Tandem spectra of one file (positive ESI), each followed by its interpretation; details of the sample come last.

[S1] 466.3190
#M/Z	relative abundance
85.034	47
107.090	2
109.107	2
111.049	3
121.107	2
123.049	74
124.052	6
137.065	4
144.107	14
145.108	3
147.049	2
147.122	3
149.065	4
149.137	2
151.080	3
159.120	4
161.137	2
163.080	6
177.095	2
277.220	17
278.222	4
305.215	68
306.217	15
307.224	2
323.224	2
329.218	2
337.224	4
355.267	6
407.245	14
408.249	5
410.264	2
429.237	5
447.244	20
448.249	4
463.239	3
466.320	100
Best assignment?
Composition C26H44NO6+; not identified further. RT 5.2 min.

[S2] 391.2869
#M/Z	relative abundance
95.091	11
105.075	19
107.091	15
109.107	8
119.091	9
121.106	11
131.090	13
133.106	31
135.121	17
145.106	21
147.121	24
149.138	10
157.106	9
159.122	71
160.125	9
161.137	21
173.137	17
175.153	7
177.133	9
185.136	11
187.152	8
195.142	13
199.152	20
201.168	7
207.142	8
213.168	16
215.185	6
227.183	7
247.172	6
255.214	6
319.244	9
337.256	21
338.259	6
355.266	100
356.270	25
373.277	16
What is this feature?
Composition C24H39O4+; not identified further. This scan alone may not settle the call. Some main peaks are unassigned, so the spectrum may be mixed. RT 5.1 min.

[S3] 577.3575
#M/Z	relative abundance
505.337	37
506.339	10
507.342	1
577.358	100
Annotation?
Ion C27H54NaO11+, likely [M+Na]+ of C27H54O11; structure open. Class: Organooxygen compounds. This ion alone may not settle the call. Confidence 0.83. RT 5.4 min.

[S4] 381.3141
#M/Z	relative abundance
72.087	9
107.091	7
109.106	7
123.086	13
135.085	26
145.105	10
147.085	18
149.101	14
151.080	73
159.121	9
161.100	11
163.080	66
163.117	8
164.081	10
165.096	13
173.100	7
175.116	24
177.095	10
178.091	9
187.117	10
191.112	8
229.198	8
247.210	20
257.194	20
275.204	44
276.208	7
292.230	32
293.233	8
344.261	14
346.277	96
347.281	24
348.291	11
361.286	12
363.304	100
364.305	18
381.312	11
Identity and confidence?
Best ion formula, uncertain: C22H41N2O3+. This scan alone may not settle the call. Some main peaks are unassigned, so the spectrum may be mixed. RT 5.3 min.

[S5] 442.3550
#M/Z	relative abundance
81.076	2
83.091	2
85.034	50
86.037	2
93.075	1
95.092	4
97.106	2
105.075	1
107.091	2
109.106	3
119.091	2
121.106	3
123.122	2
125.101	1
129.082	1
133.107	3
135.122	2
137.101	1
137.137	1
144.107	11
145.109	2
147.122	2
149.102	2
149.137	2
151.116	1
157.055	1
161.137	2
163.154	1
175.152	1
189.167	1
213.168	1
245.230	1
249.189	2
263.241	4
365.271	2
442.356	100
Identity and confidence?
Best ion formula, uncertain: C25H48NO5+. RT 5.7 min.

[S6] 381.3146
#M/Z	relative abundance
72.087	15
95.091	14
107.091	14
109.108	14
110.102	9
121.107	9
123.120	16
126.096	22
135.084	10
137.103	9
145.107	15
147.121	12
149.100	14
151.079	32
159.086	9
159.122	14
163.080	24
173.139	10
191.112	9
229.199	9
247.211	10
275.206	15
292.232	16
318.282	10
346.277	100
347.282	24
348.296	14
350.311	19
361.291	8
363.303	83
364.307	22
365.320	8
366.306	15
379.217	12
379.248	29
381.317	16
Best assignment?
Best ion formula, uncertain: C22H41N2O3+. This scan alone may not settle the call. Some main peaks are unassigned, so the spectrum may be mixed. RT 5.4 min.

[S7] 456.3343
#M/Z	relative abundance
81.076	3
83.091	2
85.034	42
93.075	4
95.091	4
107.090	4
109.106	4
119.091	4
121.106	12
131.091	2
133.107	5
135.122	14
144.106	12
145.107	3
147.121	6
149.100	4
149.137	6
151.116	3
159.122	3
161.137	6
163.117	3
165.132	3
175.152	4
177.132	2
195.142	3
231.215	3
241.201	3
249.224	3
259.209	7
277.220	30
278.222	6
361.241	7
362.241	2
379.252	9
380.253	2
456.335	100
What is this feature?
Best ion formula, uncertain: C25H46NO6+. RT 5.6 min.

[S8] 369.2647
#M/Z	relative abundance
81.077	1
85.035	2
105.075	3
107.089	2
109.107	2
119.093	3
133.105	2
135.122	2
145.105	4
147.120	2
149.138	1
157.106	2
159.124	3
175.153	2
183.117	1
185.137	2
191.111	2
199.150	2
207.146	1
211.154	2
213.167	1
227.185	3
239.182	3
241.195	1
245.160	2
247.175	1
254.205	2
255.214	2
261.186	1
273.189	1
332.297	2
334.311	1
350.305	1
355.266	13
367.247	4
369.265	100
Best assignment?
Best ion formula, uncertain: C21H37O5+. This ion alone may not settle the call. RT 5.5 min.

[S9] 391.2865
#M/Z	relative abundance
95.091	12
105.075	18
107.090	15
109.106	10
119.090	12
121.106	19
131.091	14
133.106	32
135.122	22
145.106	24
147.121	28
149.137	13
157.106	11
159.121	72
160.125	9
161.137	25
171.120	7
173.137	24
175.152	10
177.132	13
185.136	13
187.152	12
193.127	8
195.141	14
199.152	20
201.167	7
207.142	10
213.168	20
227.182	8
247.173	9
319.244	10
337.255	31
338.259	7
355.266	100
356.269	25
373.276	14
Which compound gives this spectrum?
Composition C24H39O4+; not identified further. This scan alone may not settle the call. Some main peaks are unassigned, so the spectrum may be mixed. RT 5.2 min.

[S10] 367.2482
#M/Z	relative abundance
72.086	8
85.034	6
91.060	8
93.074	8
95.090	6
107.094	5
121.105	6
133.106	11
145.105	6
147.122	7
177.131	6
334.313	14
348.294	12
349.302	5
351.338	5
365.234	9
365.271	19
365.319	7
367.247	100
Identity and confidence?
Best ion formula, uncertain: C19H36NaO5+. This ion alone may not settle the call. RT 5.6 min.

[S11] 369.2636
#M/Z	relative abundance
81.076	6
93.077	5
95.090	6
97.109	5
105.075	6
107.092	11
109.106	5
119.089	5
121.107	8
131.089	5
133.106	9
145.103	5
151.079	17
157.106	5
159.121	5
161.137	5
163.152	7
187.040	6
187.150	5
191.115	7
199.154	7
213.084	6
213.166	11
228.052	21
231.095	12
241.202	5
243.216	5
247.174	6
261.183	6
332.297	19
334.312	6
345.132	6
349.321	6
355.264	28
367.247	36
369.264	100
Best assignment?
Best ion formula, uncertain: C21H37O5+. This scan alone may not settle the call. RT 5.6 min.

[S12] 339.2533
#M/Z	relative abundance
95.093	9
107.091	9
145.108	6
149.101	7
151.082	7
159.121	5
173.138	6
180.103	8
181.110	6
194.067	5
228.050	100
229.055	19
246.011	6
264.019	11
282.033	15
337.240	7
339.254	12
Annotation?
Composition C18H36NaO4+; not identified further. This ion alone may not settle the call. Some main peaks are unassigned, so the spectrum may be mixed. RT 5.6 min.

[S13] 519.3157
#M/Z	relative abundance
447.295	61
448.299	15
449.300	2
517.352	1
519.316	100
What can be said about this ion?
Ion C24H48NaO10+, likely [M+Na]+ of C24H48O10; structure open. Class: Carboxylic acids and derivatives. Confidence 0.85. RT 5.1 min.
Chance of each structure for C24H48O10 [M+Na]+: 0.22 CC(O)COC(C)COC(C)COC(C)COC(C)COC(C)COC(C)COCCC(=O)O | 0.04 CC(O)COC(C)COC(C)COC(C)COC(C)COC(C)COC(C)COC(C)C(=O)O (in silico) | 0.03 CCCCCCCOCCOCCOCCOCCOCCOCCOCCOCCC(=O)O | 0.03 CC(CO)OCC(C)OCC(C)OCC(C)OCC(C)OCC(C)OCC(C)OCCC(=O)O (in silico) | 0.68 something else

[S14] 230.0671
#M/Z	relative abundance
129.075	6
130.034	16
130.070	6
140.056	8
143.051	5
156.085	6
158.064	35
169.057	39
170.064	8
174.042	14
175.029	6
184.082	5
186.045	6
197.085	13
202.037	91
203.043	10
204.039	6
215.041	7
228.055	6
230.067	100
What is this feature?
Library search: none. Candidate ion formulas, none certain: C10H16NOS2+, score 0.23. Mass differences fit C2H4 to 202.037. RT 5.6 min.

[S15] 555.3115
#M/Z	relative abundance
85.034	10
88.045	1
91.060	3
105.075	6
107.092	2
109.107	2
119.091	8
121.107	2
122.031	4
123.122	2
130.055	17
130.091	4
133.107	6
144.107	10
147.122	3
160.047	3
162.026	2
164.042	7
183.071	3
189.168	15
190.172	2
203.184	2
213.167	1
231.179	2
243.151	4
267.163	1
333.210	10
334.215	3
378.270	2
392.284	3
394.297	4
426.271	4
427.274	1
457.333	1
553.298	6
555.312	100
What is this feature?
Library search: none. No formula scored well. Mass differences fit C5H7NO3 to 426.271. RT 5.3 min.

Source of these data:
Organism: Mus musculus
Acquired on: impact
Extract: 50% methanol
Method: LC-MS C18 positive ESI, maXis Impact
Latitude and longitude as deposited: 32.84 N, 117.26 W
Health: Chagas disease (infected)
Time: day 3 post-infection
Material: feces
Infection phase: post
Treatment: Trypanosoma cruzi infection (CL+Luc)
